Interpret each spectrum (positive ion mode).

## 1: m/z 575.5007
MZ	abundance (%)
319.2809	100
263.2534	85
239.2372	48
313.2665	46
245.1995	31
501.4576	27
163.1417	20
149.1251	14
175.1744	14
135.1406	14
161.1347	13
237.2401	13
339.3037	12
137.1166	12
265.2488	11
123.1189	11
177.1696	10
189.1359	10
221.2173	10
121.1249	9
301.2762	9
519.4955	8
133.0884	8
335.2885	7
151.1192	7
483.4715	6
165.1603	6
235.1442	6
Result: The ion is C37H67O4+. This scan alone may not settle the call. Much of the strong signal is not assigned to this ion. RT = 27.1 min

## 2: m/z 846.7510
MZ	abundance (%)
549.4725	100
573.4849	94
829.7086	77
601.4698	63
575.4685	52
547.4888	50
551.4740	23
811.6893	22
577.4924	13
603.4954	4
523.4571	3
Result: The ion is C53H100NO6+. This scan alone may not settle the call. RT = 27.2 min

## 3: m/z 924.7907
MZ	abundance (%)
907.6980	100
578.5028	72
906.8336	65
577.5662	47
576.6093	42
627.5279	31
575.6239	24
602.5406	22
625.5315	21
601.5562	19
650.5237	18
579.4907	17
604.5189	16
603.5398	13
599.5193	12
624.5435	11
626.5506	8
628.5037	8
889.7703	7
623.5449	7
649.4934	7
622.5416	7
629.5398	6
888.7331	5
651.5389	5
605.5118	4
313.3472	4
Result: Best ion formula, uncertain: C59H104NO6+. The selected precursor is its M+2 isotope peak. RT = 27.2 min

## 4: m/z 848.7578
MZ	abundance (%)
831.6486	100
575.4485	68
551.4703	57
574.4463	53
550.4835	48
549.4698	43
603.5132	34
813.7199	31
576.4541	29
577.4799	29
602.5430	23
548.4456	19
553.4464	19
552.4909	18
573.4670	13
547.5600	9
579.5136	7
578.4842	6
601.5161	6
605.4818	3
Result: The ion is C53H100NO6+. The selected precursor is its M+2 isotope peak. RT = 27.2 min

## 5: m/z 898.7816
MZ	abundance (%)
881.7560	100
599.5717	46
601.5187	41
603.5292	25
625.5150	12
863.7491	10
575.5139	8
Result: Best ion formula, uncertain: C57H104NO6+. RT = 27.2 min.
Annotated peaks: 601.5187 C39H69O4+; 863.7491 C57H99O5+; 881.7560 C57H101O6+

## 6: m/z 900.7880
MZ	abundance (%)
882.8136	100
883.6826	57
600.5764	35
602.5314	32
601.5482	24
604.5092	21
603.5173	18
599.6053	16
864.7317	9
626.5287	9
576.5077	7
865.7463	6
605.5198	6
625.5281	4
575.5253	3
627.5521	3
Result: Best ion formula, uncertain: C57H104NO6+. The selected precursor is its M+2 isotope peak. RT = 27.2 min

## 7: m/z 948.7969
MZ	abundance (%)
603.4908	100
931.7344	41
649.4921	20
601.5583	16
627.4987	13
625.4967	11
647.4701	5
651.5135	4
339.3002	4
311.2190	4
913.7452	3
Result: Best ion formula, uncertain: C61H106NO6+. This scan alone may not settle the call. RT = 27.2 min

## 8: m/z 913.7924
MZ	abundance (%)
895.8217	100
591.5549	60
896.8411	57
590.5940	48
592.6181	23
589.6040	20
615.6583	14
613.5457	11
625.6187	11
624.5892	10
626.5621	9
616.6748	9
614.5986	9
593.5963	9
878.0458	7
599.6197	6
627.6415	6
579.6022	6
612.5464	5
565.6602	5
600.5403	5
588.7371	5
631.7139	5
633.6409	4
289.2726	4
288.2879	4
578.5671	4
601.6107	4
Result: Best ion formula, uncertain: C57H105N2O6+. This ion alone may not settle the call. RT = 27.2 min

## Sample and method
Organism: Homo sapiens
Study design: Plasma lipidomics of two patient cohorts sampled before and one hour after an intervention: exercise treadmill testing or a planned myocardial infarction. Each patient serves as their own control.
This injection: material: plasma; method: LC-MS positive mode, Orbitrap Velos, CSH column; extract: modified Folch chloroform/methanol
Data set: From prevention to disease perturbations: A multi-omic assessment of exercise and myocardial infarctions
